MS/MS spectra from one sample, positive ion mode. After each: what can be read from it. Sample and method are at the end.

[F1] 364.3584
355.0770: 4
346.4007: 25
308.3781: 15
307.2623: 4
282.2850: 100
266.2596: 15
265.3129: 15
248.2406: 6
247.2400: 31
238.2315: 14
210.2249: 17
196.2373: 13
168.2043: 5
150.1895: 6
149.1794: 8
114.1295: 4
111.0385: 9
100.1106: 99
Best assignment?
Tentative composition C24H46NO+. A better scan would help confirm this. Some main peaks are unassigned, so the spectrum may be mixed. Observed at 796 s.

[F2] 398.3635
398.3647: 100 <precursor>
338.3423: 21 <C22H44NO+ (loss of C2H4O2)>
312.3250: 2
289.1201: 1
265.8460: 1
265.8210: 1
248.1536: 1
209.9056: 1
202.1574: 1
132.1470: 1
95.9271: 1
What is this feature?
Tentative composition C24H48NO3+. A better scan would help confirm this. Observed at 796 s.

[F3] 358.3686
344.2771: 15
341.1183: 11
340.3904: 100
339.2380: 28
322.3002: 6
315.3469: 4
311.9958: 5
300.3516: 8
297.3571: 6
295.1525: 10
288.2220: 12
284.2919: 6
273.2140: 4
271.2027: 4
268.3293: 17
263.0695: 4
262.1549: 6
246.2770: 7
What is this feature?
Tentative composition C22H48NO2+. Observed at 798 s.

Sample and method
Organism: Homo sapiens
MS platform: LTQ Orbitrap Velos
Study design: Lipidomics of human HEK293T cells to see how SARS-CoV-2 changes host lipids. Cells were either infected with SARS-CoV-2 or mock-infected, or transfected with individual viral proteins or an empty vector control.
Material: cells
Strain: HEK293T
Time: 48 h
Treatment: viral protein orf9b plasmid
Project: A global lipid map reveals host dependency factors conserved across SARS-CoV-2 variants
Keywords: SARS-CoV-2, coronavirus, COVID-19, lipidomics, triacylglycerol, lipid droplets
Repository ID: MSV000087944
